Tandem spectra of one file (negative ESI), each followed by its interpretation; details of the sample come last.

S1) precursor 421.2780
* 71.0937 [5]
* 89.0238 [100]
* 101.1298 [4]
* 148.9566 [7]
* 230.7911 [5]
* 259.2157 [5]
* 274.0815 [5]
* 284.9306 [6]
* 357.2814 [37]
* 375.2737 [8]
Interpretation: Ranked ion formulas (unconfirmed): C25H41O3S- (score 0.30, explains 54%). The spectrum may be mixed. Eluted at 88 s. Energy setting: 35.

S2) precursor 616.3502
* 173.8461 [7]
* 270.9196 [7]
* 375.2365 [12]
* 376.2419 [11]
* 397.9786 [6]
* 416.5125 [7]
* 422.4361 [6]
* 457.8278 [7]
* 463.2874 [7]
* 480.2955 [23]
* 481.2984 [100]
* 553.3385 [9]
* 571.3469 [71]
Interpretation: Ranked ion formulas (unconfirmed): C34H50NO9- (score 0.30, explains 70%). Eluted at 89 s. Energy setting: 35.

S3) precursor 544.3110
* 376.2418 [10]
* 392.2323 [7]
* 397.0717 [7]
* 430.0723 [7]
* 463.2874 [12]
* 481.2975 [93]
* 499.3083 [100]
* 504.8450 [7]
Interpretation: Ranked ion formulas (unconfirmed): C27H46NO10- (score 0.31, explains 79%). Eluted at 89 s. Energy setting: 35.

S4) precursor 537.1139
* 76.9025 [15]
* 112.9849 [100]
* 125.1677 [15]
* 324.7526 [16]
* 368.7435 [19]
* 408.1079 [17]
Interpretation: Likely inorganic or metal-containing ion. Eluted at 93 s. Energy setting: 35.

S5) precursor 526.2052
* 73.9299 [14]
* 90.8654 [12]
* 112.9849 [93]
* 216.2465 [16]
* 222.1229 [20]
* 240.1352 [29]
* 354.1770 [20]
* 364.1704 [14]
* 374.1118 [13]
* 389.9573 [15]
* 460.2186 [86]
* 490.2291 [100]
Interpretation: Ion C23H33ClN5O7-, likely [M+Cl]- of C23H33N5O7; structure open. Eluted at 98 s. Energy setting: 35.
Peaks:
m/z 222.1229 C11H16N3O2-
m/z 364.1704 C20H27ClNO3-
m/z 460.2186 C22H30N5O6- loss of CH3ClO
m/z 490.2291 C23H32N5O7- loss of HCl

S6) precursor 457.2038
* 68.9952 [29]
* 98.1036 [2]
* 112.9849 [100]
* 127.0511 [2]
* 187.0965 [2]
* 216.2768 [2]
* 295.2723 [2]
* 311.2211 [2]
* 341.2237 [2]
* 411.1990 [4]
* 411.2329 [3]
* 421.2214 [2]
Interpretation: Ion formula probably C20H38ClO7S-. This ion alone may not settle the call. Much of the strong signal is not assigned to this ion. Eluted at 99 s. Energy setting: 35.

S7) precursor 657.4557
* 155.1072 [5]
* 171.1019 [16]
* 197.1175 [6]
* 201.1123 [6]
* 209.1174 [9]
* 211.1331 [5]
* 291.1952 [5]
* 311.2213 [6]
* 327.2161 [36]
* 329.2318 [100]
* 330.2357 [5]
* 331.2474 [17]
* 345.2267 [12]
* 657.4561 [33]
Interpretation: Ion formula probably C36H65O10-. This ion alone may not settle the call. Eluted at 101 s. Energy setting: 35.
Peaks:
m/z 155.1072 C9H15O2-
m/z 171.1019 C9H15O3-
m/z 197.1175 C11H17O3-
m/z 201.1123 C10H17O4-
m/z 209.1174 C12H17O3-
m/z 211.1331 C12H19O3-
m/z 291.1952 C18H27O3-
m/z 311.2213 C18H31O4-
m/z 327.2161 C18H31O5-
m/z 329.2318 C18H33O5-
m/z 331.2474 C18H35O5-
m/z 345.2267 C18H33O6-
m/z 657.4561 C36H65O10- (precursor)

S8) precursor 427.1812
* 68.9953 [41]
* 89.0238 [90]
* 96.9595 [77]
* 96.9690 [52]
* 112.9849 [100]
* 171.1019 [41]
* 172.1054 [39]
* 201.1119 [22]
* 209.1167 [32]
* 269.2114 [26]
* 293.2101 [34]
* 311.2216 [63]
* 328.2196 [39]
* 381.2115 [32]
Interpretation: No confident match or formula. Eluted at 102 s. Energy setting: 35.

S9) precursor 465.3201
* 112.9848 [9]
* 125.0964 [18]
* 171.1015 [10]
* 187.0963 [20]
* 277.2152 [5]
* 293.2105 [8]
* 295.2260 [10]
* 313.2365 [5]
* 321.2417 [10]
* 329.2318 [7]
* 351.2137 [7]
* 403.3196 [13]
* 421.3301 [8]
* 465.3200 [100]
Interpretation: Ion formula probably C27H45O6-. Eluted at 106 s. Energy setting: 35.
Peaks:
m/z 125.0964 C8H13O-
m/z 171.1015 C9H15O3-
m/z 187.0963 C9H15O4-
m/z 277.2152 C18H29O2-
m/z 293.2105 C18H29O3-
m/z 295.2260 C18H31O3-
m/z 313.2365 C18H33O4-
m/z 321.2417 C20H33O3-
m/z 329.2318 C18H33O5-
m/z 351.2137 C20H31O5-
m/z 403.3196 C26H43O3- loss of CH2O3
m/z 421.3301 C26H45O4- loss of CO2
m/z 465.3200 C27H45O6- (precursor)

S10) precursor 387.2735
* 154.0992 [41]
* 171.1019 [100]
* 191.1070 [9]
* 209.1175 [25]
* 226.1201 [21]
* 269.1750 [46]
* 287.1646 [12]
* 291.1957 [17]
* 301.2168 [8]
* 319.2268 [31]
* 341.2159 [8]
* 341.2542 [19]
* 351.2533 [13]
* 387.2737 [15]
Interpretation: Ion formula probably C21H39O6-. Eluted at 107 s. Energy setting: 35.
Peaks:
m/z 171.1019 C9H15O3-
m/z 191.1070 C12H15O2-
m/z 209.1175 C12H17O3-
m/z 269.1750 C15H25O4-
m/z 291.1957 C18H27O3- loss of C3H12O3
m/z 301.2168 C20H29O2- loss of CH10O4
m/z 319.2268 C20H31O3- loss of CH8O3
m/z 351.2533 C21H35O4- loss of 2 H2O
m/z 387.2737 C21H39O6- (precursor)

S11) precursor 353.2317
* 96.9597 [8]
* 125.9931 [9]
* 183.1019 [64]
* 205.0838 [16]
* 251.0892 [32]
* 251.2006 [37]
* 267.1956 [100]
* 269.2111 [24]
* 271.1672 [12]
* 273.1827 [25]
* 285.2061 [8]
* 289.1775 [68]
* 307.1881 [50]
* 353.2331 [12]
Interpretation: Ion formula probably C20H33O5-. The spectrum may be mixed. Eluted at 109 s. Energy setting: 35.
Peaks:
m/z 183.1019 C10H15O3-
m/z 251.2006 C16H27O2-
m/z 267.1956 C16H27O3- loss of C4H6O2
m/z 269.2111 C16H29O3- loss of C4H4O2
m/z 271.1672 C18H23O2- loss of C2H10O3
m/z 273.1827 C18H25O2- loss of C2H8O3
m/z 285.2061 C16H29O4- loss of C4H4O
m/z 289.1775 C18H25O3- loss of C2H8O2
m/z 307.1881 C18H27O4- loss of C2H6O
m/z 353.2331 C20H33O5- (precursor)

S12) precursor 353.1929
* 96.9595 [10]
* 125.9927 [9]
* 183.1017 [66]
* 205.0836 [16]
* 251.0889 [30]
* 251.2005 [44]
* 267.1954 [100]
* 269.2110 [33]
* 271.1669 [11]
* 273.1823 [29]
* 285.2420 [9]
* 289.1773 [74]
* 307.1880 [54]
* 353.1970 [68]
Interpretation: Neutral losses: CH2O2 to 307.1880, CH2O2 + H2O to 289.1773. Eluted at 110 s. Energy setting: 35.

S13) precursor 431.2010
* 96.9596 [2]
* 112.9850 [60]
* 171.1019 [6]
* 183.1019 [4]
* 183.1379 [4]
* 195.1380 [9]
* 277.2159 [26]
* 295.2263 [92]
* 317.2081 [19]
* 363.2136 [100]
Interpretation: Likely magnesium adduct ion: MgC15H36N2O8Cl-. Eluted at 111 s. Energy setting: 35.

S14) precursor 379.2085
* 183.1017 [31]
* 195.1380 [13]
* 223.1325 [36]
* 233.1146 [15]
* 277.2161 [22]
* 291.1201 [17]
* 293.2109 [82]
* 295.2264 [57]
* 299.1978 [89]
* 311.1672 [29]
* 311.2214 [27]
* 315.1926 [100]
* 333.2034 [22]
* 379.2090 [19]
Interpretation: Neutral losses: CH2O2 to 333.2034, CH2O2 + H2O to 315.1926. Eluted at 111 s. Energy setting: 35.

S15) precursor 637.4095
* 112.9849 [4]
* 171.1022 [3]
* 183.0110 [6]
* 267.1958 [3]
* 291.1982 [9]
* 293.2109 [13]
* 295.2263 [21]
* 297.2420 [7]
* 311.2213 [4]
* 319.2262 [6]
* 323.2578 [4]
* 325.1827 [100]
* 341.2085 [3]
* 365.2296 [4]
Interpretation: Ranked ion formulas (unconfirmed): C39H57O7- (score 0.62, explains 92%). Top candidate: [M-H]- of C39H58O7. If C39H57O7-: fragments: 325.1827 C21H25O3-, 323.2578 C20H35O3-, 319.2262 C20H31O3-, 297.2420 C18H33O3-, 295.2263 C18H31O3-, 293.2109 C18H29O3-, 291.1982 C18H27O3-. The spectrum may be mixed. Eluted at 112 s. Energy setting: 35.

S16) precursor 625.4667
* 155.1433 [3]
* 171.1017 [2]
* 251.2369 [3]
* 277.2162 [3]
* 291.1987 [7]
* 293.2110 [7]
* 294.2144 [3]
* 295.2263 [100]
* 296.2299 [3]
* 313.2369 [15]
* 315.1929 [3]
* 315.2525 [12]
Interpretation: Ion formula probably C36H65O8-. This ion alone may not settle the call. Eluted at 115 s. Energy setting: 35.
Peaks:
m/z 293.2110 C18H29O3-
m/z 295.2263 C18H31O3-
m/z 313.2369 C18H33O4-
m/z 315.2525 C18H35O4-

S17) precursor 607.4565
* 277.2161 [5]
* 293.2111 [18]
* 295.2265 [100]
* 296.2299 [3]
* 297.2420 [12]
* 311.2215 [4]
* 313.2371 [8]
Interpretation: Ion C36H63O7-, likely [M-H]- of C36H64O7; structure open. Eluted at 115 s. Energy setting: 35.
Peaks:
m/z 277.2161 C18H29O2-
m/z 293.2111 C18H29O3-
m/z 295.2265 C18H31O3-
m/z 297.2420 C18H33O3-
m/z 311.2215 C18H31O4-
m/z 313.2371 C18H33O4-

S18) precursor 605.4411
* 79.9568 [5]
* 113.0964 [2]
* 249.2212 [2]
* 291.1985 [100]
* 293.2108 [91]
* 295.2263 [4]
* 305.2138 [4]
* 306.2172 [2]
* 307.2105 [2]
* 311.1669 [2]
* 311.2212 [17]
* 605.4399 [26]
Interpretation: Ion formula probably C36H61O7-. Eluted at 116 s. Energy setting: 35.
Peaks:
m/z 293.2108 C18H29O3-
m/z 305.2138 C19H29O3-
m/z 311.2212 C18H31O4-
m/z 605.4399 C36H61O7- (precursor)

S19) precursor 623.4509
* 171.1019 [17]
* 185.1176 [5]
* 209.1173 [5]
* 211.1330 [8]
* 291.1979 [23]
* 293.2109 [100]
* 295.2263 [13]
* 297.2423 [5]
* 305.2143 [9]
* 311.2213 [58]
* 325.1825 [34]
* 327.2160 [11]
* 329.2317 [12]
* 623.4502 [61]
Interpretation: Ion formula probably C36H63O8-. A better scan would help confirm this. Eluted at 116 s. Energy setting: 35.
Peaks:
m/z 171.1019 C9H15O3-
m/z 185.1176 C10H17O3-
m/z 209.1173 C12H17O3-
m/z 211.1330 C12H19O3-
m/z 291.1979 C18H27O3-
m/z 293.2109 C18H29O3-
m/z 295.2263 C18H31O3-
m/z 297.2423 C18H33O3-
m/z 311.2213 C18H31O4-
m/z 327.2160 C18H31O5-
m/z 329.2317 C18H33O5-
m/z 623.4502 C36H63O8- (precursor)

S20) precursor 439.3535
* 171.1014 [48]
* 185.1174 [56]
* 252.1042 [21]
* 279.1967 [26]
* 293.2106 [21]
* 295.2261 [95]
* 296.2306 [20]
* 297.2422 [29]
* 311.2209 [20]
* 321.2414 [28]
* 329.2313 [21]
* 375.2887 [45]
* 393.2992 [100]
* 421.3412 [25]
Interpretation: Neutral losses: H2O to 421.3412. Ranked ion formulas (unconfirmed): C25H47N2O4- (score 0.87, explains 65%). Top candidate: [M-H]- of C25H48N2O4. If C25H47N2O4-: fragment formulas: 421.3412 C25H45N2O3-, 393.2992 C24H41O4-, 375.2887 C24H39O3-, 321.2414 C20H33O3-, 311.2209 C18H31O4-, 297.2422 C18H33O3-, 295.2261 C18H31O3-, 293.2106 C18H29O3-, 279.1967 C17H27O3-, 185.1174 C10H17O3-, 171.1014 C9H15O3-. Eluted at 117 s. Energy setting: 35.

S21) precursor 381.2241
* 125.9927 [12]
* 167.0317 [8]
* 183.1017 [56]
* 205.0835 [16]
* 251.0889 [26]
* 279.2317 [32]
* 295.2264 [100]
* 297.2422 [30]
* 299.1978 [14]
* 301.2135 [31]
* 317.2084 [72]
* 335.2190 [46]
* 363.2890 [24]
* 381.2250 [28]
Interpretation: Neutral losses: CH2O2 to 335.2190, CH2O2 + H2O to 317.2084. Eluted at 118 s. Energy setting: 35.

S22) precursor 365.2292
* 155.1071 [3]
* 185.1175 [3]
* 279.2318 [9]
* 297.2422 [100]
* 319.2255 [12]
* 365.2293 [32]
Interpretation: Neutral losses: CH2O2 to 319.2255. Ranked ion formulas (unconfirmed): C21H33O5- (score 0.64, explains 100%). If C21H33O5-: fragments: 319.2255 C20H31O3-, 279.2318 C18H31O2-. Eluted at 118 s. Energy setting: 35.

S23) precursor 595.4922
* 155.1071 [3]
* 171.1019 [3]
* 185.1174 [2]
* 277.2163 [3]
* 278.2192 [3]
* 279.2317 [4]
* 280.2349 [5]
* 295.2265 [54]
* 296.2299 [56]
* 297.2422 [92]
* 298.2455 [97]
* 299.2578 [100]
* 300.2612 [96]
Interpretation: Ion formula probably C36H67O6-. Much of the strong signal is not assigned to this ion. Eluted at 119 s. Energy setting: 35.

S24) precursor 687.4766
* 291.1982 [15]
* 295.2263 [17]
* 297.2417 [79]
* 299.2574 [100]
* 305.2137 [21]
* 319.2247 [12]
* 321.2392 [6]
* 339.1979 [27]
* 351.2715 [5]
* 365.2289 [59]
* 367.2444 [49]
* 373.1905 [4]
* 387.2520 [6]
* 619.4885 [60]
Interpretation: Ranked ion formulas (unconfirmed): C41H67O8- (score 0.13, explains 89%). Eluted at 120 s. Energy setting: 35.

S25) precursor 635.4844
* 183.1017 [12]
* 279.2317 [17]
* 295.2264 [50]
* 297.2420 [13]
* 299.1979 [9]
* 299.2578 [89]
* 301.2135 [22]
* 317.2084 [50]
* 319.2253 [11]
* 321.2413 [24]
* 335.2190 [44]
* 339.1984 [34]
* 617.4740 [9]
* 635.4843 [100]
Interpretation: Ranked ion formulas (unconfirmed): C38H67O7- (score 0.65, explains 95%); C33H67N2O9- (score 0.23, explains 100%). Top candidate: [M-H]- of C38H68O7. If C38H67O7-: fragment formulas: 617.4740 C38H65O6-, 339.1984 C22H27O3-, 335.2190 C20H31O4-, 321.2413 C20H33O3-, 319.2253 C20H31O3-, 317.2084 C20H29O3-, 301.2135 C20H29O2-, 299.2578 C18H35O3-, 299.1979 C20H27O2-, 297.2420 C18H33O3-, 295.2264 C18H31O3-, 279.2317 C18H31O2-, 183.1017 C10H15O3-. Eluted at 120 s. Energy setting: 35.

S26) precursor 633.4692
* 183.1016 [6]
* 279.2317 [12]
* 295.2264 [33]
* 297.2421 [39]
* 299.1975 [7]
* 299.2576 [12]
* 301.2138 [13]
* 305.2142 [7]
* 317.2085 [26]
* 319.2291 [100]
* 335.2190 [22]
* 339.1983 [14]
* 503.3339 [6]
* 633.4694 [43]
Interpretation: Ranked ion formulas (unconfirmed): C33H65N2O9- (score 0.32, explains 93%). Eluted at 120 s. Energy setting: 35.

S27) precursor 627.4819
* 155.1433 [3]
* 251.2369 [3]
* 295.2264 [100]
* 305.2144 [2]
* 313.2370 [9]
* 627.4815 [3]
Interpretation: Ranked ion formulas (unconfirmed): C36H67O8- (score 0.89, explains 93%); C37H63N4O4- (score 0.08, explains 100%). Top candidate: [M-H]- of C36H68O8. If C36H67O8-: fragment formulas: 313.2370 C18H33O4-, 295.2264 C18H31O3-. Eluted at 121 s. Energy setting: 35.

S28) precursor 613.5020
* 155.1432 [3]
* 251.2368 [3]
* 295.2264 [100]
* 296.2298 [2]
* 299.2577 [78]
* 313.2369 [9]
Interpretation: Ranked ion formulas (unconfirmed): C36H69O7- (score 0.76, explains 95%). If C36H69O7-: peaks explained: 313.2369 C18H33O4-, 299.2577 C18H35O3-, 295.2264 C18H31O3-. Eluted at 121 s. Energy setting: 35.

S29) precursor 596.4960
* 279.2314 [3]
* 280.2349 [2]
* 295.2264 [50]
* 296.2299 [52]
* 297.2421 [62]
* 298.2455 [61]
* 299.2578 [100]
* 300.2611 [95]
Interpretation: Ion formula C36H67O6-; adduct and structure open. The selected precursor is its M+1 isotope peak. Eluted at 122 s. Energy setting: 35.

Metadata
Organism or sample type: Homo sapiens
Instrument: Obitrap ID-X Tribrid
Sample metadata: method: HILIC, negative ESI, metabolomics; decomposition stage: Skeletonised; material: tibial bone; clinical group: deceased body donor; time: 872 days post-mortem
Dataset: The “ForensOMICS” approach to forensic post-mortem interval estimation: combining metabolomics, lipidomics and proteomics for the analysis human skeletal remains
